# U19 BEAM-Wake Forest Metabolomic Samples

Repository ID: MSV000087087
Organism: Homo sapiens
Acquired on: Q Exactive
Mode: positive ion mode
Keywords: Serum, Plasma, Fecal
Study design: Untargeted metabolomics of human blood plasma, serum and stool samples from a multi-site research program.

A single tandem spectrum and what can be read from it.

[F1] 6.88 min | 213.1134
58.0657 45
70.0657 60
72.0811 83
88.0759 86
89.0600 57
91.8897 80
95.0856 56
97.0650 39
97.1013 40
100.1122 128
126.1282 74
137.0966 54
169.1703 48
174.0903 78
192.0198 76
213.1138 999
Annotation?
Ion formula probably C12H13N4+. Another ion of the same compound would help confirm this.
